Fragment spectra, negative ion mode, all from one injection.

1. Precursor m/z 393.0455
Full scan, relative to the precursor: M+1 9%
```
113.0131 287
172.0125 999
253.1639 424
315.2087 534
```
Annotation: Likely multiply charged ion. Another ion of the same compound would help confirm this. Observed at 0.3 min. Energy setting: 20.

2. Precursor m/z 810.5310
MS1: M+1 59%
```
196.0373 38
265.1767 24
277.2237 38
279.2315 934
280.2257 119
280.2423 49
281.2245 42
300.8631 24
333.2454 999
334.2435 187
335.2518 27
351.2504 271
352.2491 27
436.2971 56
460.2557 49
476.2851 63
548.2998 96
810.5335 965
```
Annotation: Ion formula probably C44H77NO10P-. Observed at 3.1 min. Energy setting: 20.
Annotated peaks: 279.2315 = C18H31O2- | 281.2245 = C14H34O3P- | 333.2454 = C21H33O3- | 436.2971 = C25H43NO3P- | 548.2998 = C26H47NO9P- | 810.5335 = C44H77NO10P- precursor

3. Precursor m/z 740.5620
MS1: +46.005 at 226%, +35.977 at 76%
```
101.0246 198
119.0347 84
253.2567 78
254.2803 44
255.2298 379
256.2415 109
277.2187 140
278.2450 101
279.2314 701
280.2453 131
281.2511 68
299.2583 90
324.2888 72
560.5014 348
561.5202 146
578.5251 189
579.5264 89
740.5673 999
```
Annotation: Precursor loses C6H12O6 to 560.5014. By mass alone: 101.0246 C4H5O3-. Formula: undetermined. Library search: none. Observed at 4.1 min. Energy setting: 20.

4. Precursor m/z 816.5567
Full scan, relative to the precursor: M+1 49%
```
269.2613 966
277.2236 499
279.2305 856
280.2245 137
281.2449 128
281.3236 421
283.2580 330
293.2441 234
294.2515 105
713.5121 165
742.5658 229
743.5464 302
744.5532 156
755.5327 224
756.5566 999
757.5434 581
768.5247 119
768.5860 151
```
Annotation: Ion formula probably C47H79NO8P-. The call may need more than this one scan. Observed at 4.4 min. Energy setting: 20.

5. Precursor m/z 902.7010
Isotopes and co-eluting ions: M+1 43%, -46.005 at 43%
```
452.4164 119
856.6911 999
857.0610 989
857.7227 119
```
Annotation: Composition C50H96NO12-; not identified further. This scan alone may not settle the call. Much of the strong signal is not assigned to this ion. Observed at 5.5 min. Energy setting: 20.

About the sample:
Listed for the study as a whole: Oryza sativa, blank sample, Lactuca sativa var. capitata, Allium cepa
Acquired on: Waters Xevo G2 Q-Tof
Run details: growth med: soil (promix and vermiculite); tissue: leaf, stem; organism: Ricinus communis
Title: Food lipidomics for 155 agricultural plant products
